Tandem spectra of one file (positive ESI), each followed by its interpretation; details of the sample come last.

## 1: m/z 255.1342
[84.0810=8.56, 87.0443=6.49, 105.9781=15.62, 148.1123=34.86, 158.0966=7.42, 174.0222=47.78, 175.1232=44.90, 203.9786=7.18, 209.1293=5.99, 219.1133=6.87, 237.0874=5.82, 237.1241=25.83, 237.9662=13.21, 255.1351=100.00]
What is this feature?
Composition C12H19N2O4+; not identified further. Class: Carboxylic acids and derivatives. tR 2.1 min.
Peak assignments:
m/z 84.0810 C5H10N+ (loss of C7H9NO4)
m/z 87.0443 C4H7O2+ (loss of C8H12N2O2)
m/z 148.1123 C10H14N+ (loss of C2H5NO4)
m/z 158.0966 C11H12N+ (loss of CH7NO4)
m/z 175.1232 C11H15N2+ (loss of CH4O4)
m/z 209.1293 C11H17N2O2+ (loss of CH2O2)
m/z 219.1133 C12H15N2O2+ (loss of 2 H2O)
m/z 237.1241 C12H17N2O3+ (loss of H2O)
m/z 255.1351 C12H19N2O4+ (precursor)

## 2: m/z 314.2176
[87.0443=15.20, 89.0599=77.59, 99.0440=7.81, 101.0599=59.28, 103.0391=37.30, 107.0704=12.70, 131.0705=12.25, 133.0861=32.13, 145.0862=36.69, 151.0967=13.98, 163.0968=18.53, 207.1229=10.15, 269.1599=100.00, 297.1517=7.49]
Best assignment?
Ion C13H32NO7+, likely [M+NH4]+ of C13H28O7; structure open. tR 2.1 min.
Peak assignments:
m/z 87.0443 C4H7O2+
m/z 89.0599 C4H9O2+
m/z 99.0440 C5H7O2+
m/z 101.0599 C5H9O2+
m/z 103.0391 C4H7O3+
m/z 107.0704 C4H11O3+
m/z 131.0705 C6H11O3+ (loss of C7H21NO4)
m/z 145.0862 C7H13O3+ (loss of C6H19NO4)
m/z 151.0967 C6H15O4+ (loss of C7H17NO3)
m/z 163.0968 C7H15O4+ (loss of C6H17NO3)
m/z 269.1599 C11H25O7+ (loss of C2H7N)

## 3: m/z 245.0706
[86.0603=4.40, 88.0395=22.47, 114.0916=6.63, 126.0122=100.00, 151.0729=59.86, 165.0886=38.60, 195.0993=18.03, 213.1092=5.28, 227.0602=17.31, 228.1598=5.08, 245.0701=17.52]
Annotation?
Mass differences fit H2O to 227.0602. By mass alone: 114.0916 C6H12NO+, 88.0395 C3H6NO2+. tR 2.1 min.

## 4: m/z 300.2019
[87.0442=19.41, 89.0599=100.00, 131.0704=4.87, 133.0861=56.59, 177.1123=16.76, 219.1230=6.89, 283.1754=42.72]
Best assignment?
[M+NH4]+ of C12H26O7, probably Hexaethylene glycol, OCCOCCOCCOCCOCCOCCO. Class: Organooxygen compounds. tR 2.2 min.
Peak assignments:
m/z 87.0442 C4H7O2+
m/z 89.0599 C4H9O2+ from *CCOCCO
m/z 131.0704 C6H11O3+ (loss of C6H19NO4)
m/z 219.1230 C10H19O5+ (loss of C2H11NO2)
m/z 283.1754 C12H27O7+ (loss of NH3)
Chance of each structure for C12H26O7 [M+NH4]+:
Hexaethylene glycol, OCCOCCOCCOCCOCCOCCO, p=76%
none of these, p=24%

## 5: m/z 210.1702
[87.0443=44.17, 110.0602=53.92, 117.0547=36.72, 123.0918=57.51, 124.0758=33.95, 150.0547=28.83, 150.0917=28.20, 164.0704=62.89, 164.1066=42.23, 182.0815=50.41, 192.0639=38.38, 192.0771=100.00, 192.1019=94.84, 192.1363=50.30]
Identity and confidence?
Composition C9H24NO4+; not identified further. This scan alone may not settle the call. tR 2.2 min.

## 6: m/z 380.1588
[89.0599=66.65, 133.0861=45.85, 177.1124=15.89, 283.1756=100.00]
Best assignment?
Tentatively O=S(=O)(O)OCCOCCOCCOCCOCCOCCO (C12H26O10S, [M+NH4]+). Class: Organic sulfuric acids and derivatives. tR 2.2 min.
Peak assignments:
m/z 89.0599 C4H9O2+
m/z 177.1124 C8H17O4+
m/z 283.1756 C12H27O7+ (loss of H3NO3S)
Chance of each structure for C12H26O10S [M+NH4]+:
O=S(=O)(O)OCCOCCOCCOCCOCCOCCO, p=63%
none of these, p=37%

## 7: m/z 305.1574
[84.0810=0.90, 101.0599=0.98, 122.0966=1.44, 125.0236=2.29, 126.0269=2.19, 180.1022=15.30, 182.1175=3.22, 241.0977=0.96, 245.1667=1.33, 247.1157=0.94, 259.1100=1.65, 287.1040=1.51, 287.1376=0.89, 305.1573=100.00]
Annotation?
Composition C12H26NaO7+; not identified further. Another ion of the same compound would help confirm this. tR 2.2 min.

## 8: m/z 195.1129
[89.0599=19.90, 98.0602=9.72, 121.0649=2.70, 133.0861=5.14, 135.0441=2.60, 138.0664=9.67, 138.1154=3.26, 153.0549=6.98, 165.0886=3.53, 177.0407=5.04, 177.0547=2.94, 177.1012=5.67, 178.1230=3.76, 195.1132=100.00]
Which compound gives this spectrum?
Composition C10H15N2O2+; not identified further. tR 2.3 min.

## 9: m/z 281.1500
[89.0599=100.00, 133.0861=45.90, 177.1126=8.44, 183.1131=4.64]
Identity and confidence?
Best ion formula, uncertain: C14H21N2O4+. tR 2.3 min.
Peak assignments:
m/z 183.1131 C9H15N2O2+ (loss of C5H6O2)

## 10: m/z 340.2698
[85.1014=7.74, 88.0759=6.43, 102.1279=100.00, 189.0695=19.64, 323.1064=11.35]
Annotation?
Best ion formula, uncertain: C16H38NO6+. tR 2.3 min.
Peak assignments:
m/z 85.1014 C6H13+

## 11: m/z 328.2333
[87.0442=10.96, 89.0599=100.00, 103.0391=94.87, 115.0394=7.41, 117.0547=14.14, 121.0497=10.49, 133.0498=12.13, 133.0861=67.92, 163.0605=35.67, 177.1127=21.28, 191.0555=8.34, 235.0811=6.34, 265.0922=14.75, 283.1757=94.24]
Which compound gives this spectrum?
Ion C14H34NO7+, likely [M+NH4]+ of C14H30O7; structure open. Class: Organooxygen compounds. This scan alone may not settle the call. tR 2.3 min.
Peak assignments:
m/z 87.0442 C4H7O2+
m/z 89.0599 C4H9O2+
m/z 103.0391 C4H7O3+
m/z 115.0394 C5H7O3+
m/z 117.0547 C5H9O3+
m/z 121.0497 C4H9O4+
m/z 133.0498 C5H9O4+ (loss of C9H25NO3)
m/z 163.0605 C6H11O5+ (loss of C8H23NO2)
m/z 177.1127 C8H17O4+ (loss of C6H17NO3)
m/z 283.1757 C12H27O7+ (loss of C2H7N)
Chance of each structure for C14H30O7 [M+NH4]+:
CCOCCOCCOCCOCCOCCOCCO, p=31%
CCC(O)COCCOCCOCCOCCOCCO, p=3%
none of these, p=66%

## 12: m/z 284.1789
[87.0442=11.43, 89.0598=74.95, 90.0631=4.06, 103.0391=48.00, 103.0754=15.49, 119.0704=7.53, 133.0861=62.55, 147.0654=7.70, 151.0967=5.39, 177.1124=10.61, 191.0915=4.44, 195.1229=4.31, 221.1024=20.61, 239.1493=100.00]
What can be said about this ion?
Tentatively Hexaethylene glycol, OCCOCCOCCOCCOCCOCCO (C12H26O7, [M+H]+). The selected precursor is its M+1 isotope peak. tR 2.4 min.

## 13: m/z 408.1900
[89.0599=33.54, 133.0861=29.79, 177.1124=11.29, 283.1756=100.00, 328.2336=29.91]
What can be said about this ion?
Mass differences fit SO3 to 328.2336. By mass alone: 89.0599 C4H9O2+. Often a marker: 89.0599 (polyethylene glycol unit); isomers are possible. tR 2.4 min.

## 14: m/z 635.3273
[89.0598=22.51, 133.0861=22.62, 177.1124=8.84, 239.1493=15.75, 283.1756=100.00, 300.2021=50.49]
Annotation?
By mass alone: 89.0598 C4H9O2+. Often a marker: 89.0598 (polyethylene glycol unit); isomers are possible. tR 2.4 min.

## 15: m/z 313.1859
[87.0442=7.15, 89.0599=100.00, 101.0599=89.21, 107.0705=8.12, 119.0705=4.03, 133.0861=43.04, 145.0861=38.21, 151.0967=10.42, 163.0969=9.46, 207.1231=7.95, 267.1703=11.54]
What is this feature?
Tentative formulas, best first: C13H29O8+ 0.52. If right, neutral C13H28O8, [M+H]+. If C13H29O8+: fragment formulas: 207.1231 C9H19O5+, 163.0969 C7H15O4+, 151.0967 C6H15O4+, 145.0861 C7H13O3+, 119.0705 C5H11O3+, 107.0705 C4H11O3+, 101.0599 C5H9O2+, 89.0599 C4H9O2+, 87.0442 C4H7O2+. tR 2.5 min.

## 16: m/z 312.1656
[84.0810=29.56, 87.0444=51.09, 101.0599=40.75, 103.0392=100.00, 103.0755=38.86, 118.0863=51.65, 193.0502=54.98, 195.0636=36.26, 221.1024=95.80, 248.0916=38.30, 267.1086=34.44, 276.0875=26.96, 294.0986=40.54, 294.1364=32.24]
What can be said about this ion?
Mass differences fit C2H7N to 267.1086, C3H9NO2 to 221.1024. By mass alone: 118.0863 C5H12NO2+, 103.0755 C5H11O2+, 103.0392 C4H7O3+, 101.0599 C5H9O2+, 87.0444 C4H7O2+, 84.0810 C5H10N+. Often a marker: 84.0810 (lysine or pipecolate immonium); isomers are possible. tR 2.5 min.

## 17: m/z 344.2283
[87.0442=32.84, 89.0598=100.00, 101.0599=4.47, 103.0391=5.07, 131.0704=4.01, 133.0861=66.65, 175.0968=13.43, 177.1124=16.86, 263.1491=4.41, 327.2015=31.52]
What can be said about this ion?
Tentatively heptaethylene glycol, OCCOCCOCCOCCOCCOCCOCCO (C14H30O8, [M+NH4]+). tR 2.6 min.
Peak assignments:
m/z 87.0442 C4H7O2+
m/z 89.0598 C4H9O2+
m/z 101.0599 C5H9O2+
m/z 103.0391 C4H7O3+
m/z 131.0704 C6H11O3+
m/z 175.0968 C8H15O4+ (loss of C6H19NO4)
m/z 177.1124 C8H17O4+ (loss of C6H17NO4)
m/z 263.1491 C12H23O6+ (loss of C2H11NO2)
m/z 327.2015 C14H31O8+ (loss of NH3)
Chance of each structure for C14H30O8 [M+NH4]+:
heptaethylene glycol, OCCOCCOCCOCCOCCOCCOCCO, p=55%
none of these, p=45%

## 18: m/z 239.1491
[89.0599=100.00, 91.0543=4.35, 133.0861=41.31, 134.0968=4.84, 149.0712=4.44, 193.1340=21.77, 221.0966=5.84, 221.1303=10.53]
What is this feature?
By mass alone: 89.0599 C4H9O2+. Often a marker: 89.0599 (polyethylene glycol unit); isomers are possible. Tentative formulas, best first: C10H23O6+ 0.43. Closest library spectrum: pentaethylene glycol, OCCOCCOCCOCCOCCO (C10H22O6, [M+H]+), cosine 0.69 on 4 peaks; too weak to name it. tR 2.6 min.

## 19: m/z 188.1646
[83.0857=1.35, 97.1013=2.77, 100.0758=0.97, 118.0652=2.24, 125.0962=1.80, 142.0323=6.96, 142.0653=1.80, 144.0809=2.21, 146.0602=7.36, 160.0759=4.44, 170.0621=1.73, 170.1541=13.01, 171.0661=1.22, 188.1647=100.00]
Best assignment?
Ion C10H22NO2+, likely [M+H]+ of C10H21NO2; structure open. tR 2.6 min.

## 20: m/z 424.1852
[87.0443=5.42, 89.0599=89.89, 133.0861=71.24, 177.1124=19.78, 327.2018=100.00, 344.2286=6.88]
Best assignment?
Tentatively O=S(=O)(O)OCCOCCOCCOCCOCCOCCOCCO (C14H30O11S, [M+NH4]+). Class: Organic sulfuric acids and derivatives. tR 2.6 min.
Peak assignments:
m/z 87.0443 C4H7O2+
m/z 89.0599 C4H9O2+
m/z 177.1124 C8H17O4+
m/z 327.2018 C14H31O8+ (loss of H3NO3S)
Chance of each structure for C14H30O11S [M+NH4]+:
O=S(=O)(O)OCCOCCOCCOCCOCCOCCOCCO, p=69%
none of these, p=31%

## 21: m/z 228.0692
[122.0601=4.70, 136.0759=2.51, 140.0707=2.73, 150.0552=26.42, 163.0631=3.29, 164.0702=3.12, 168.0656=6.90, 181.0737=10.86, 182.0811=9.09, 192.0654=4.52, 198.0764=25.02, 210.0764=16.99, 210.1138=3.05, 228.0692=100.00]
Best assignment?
By mass alone: 168.0656 C8H10NO3+, 140.0707 C7H10NO2+, 136.0759 C8H10NO+, 122.0601 C7H8NO+. tR 2.6 min.

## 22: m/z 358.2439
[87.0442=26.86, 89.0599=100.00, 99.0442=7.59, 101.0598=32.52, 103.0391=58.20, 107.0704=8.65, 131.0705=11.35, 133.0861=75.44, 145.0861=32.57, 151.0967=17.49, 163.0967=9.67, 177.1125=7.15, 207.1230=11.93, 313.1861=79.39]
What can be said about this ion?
Ion C15H36NO8+, likely [M+NH4]+ of C15H32O8; structure open. tR 2.7 min.
Peak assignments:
m/z 87.0442 C4H7O2+
m/z 89.0599 C4H9O2+
m/z 99.0442 C5H7O2+
m/z 101.0598 C5H9O2+
m/z 103.0391 C4H7O3+
m/z 107.0704 C4H11O3+
m/z 131.0705 C6H11O3+
m/z 145.0861 C7H13O3+
m/z 151.0967 C6H15O4+
m/z 163.0967 C7H15O4+ (loss of C8H21NO4)
m/z 177.1125 C8H17O4+ (loss of C7H19NO4)
m/z 313.1861 C13H29O8+ (loss of C2H7N)

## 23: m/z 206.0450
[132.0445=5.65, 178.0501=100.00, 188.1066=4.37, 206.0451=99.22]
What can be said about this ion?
[M+H]+ of C10H7NO4, probably xanthurenic acid, O=C(O)c1cc(O)c2cccc(O)c2n1. Class: Quinolines and derivatives. This scan alone may not settle the call. tR 2.7 min.
Peak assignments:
m/z 132.0445 C8H6NO+ (loss of C2H2O3)
m/z 178.0501 C9H8NO3+ (loss of CO)
m/z 206.0451 C10H8NO4+ (precursor)
Chance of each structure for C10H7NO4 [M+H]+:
xanthurenic acid, O=C(O)c1cc(O)c2cccc(O)c2n1, p=70%
none of these, p=30%

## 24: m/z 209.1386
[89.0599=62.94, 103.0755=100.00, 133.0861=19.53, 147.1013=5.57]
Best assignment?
[M+H]+ of C9H20O5, probably COCCOCCOCCOCCO. Class: Organooxygen compounds. tR 2.7 min.
Peak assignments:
m/z 89.0599 C4H9O2+ (loss of C5H12O3)
m/z 103.0755 C5H11O2+ from *CCOCCOC
m/z 147.1013 C7H15O3+ from *CCOCCOCCOC
Chance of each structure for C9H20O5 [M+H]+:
COCCOCCOCCOCCO, p=82%
none of these, p=18%

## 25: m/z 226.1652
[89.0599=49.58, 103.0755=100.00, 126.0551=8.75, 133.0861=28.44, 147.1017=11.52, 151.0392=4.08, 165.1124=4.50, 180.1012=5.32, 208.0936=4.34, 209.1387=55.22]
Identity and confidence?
[M+NH4]+ of C9H20O5, probably COCCOCCOCCOCCO. Class: Organooxygen compounds. tR 2.7 min.
Peak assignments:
m/z 89.0599 C4H9O2+ (loss of C5H15NO3)
m/z 103.0755 C5H11O2+ from *CCOCCOC
m/z 147.1017 C7H15O3+ from *CCOCCOCCOC
m/z 165.1124 C7H17O4+ (loss of C2H7NO)
m/z 209.1387 C9H21O5+ (loss of NH3)
Chance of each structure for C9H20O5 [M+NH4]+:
COCCOCCOCCOCCO, p=71%
none of these, p=29%

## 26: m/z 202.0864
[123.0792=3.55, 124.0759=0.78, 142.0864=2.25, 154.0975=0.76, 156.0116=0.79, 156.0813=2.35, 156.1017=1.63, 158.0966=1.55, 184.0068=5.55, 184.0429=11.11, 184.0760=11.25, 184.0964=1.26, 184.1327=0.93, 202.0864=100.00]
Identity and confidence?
Mass differences fit H2O to 184.0760, CO2 to 158.0966, CH2O2 to 156.0813. By mass alone: 158.0966 C11H12N+, 156.0813 C11H10N+, 154.0975 C7H12N3O+, 124.0759 C7H10NO+. tR 2.7 min.

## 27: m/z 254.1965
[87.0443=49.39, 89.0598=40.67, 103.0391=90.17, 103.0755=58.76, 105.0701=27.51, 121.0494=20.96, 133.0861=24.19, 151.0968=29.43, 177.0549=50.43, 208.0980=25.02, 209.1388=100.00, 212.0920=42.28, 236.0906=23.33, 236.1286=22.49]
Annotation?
Ion C11H28NO5+, likely [M+NH4]+ of C11H24O5; structure open. This scan alone may not settle the call. tR 2.7 min.
Peak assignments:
m/z 87.0443 C4H7O2+ (loss of C7H21NO3)
m/z 89.0598 C4H9O2+ (loss of C7H19NO3)
m/z 103.0391 C4H7O3+ (loss of C7H21NO2)
m/z 103.0755 C5H11O2+ (loss of C6H17NO3)
m/z 105.0701 C8H9+ (loss of C3H19NO5)
m/z 121.0494 C4H9O4+ (loss of C7H19NO)
m/z 151.0968 C6H15O4+ (loss of C5H13NO)
m/z 209.1388 C9H21O5+ (loss of C2H7N)

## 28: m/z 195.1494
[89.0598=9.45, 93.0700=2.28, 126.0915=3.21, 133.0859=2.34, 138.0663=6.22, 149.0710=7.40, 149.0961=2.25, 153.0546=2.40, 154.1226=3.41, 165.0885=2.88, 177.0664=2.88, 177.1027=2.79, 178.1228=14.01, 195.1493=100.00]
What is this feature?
Best ion formula, uncertain: C11H19N2O+. tR 2.7 min.

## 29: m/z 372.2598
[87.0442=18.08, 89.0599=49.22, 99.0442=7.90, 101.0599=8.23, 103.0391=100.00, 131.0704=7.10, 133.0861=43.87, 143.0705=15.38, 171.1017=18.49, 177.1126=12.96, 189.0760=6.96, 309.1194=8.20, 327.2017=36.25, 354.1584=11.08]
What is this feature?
Best ion formula, uncertain: C16H38NO8+. tR 2.7 min.
Peak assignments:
m/z 87.0442 C4H7O2+
m/z 89.0599 C4H9O2+
m/z 99.0442 C5H7O2+
m/z 101.0599 C5H9O2+
m/z 103.0391 C4H7O3+
m/z 131.0704 C6H11O3+
m/z 143.0705 C7H11O3+
m/z 171.1017 C9H15O3+
m/z 177.1126 C8H17O4+ (loss of C8H21NO4)
m/z 189.0760 C8H13O5+ (loss of C8H25NO3)
m/z 327.2017 C14H31O8+ (loss of C2H7N)

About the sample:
Source given for the study: environmental samples
Instrument: Q Exactive
Run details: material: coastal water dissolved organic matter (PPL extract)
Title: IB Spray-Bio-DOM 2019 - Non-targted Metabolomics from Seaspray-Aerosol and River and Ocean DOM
